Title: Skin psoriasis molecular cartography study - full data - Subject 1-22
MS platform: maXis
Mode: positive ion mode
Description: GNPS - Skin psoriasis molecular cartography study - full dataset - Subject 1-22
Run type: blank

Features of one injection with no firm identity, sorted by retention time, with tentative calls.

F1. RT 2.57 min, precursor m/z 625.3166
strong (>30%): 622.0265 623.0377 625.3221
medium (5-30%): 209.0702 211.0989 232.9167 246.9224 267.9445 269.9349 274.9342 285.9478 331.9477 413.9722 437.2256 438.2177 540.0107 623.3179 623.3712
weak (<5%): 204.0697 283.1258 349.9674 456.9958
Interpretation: Tentative composition C30H50NaO12+. Another ion of the same compound would help confirm this. Much of the strong signal is not assigned to this ion.

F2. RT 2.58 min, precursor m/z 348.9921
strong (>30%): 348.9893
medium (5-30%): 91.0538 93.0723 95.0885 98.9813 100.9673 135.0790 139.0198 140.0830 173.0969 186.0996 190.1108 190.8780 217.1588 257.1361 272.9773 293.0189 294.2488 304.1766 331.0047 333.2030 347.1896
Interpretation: Tentative composition C9H18Cl3NaO4P+. Another ion of the same compound would help confirm this.

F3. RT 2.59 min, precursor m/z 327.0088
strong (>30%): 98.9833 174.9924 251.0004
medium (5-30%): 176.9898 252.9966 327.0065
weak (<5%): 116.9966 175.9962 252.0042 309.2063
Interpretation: Tentative composition C9H19Cl3O4P+.

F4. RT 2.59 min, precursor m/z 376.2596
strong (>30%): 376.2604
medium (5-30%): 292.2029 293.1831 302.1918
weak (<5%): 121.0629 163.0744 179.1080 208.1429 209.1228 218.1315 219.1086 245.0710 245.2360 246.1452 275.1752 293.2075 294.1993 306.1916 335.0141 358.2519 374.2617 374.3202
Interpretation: Tentative composition C21H34N3O3+.

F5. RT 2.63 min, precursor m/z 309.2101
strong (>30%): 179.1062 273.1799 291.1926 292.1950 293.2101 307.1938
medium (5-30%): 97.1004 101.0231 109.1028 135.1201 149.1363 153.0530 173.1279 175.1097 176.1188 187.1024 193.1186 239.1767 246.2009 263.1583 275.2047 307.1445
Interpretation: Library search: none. Formula: undetermined. Small ions: 101.0231 C4H5O3+, 97.1004 C7H13+.

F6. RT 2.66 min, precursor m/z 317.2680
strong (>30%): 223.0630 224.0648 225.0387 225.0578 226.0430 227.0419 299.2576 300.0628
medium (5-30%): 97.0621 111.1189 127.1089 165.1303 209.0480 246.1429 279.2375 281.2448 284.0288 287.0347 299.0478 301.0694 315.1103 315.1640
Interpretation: Tentative composition C18H37O4+. Much of the strong signal is not assigned to this ion.

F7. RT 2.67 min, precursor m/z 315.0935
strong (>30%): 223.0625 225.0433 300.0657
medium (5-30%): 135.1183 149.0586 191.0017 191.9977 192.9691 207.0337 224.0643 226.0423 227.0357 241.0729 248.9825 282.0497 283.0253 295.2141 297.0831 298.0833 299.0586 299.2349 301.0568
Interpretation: Reads as siloxane background ion. A better scan would help confirm this. Estimated probability 0.92.

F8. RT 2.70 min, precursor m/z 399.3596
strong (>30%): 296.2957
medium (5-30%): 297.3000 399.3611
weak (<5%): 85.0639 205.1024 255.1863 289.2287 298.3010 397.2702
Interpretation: Likely pendecamaine, CCCCCCCCCCCCCCCC(=O)NCCC[N+](C)(C)CC(=O)[O-] or a close isomer (C23H46N2O3, [M+H]+). A better scan would help confirm this. Estimated probability 0.75.
Chance of each structure for C23H46N2O3 [M+H]+: pendecamaine, CCCCCCCCCCCCCCCC(=O)NCCC[N+](C)(C)CC(=O)[O-], p=0.75; not listed, p=0.25
Annotated peaks: 399.3611: C23H47N2O3+ precursor; 296.2957: C19H38NO+
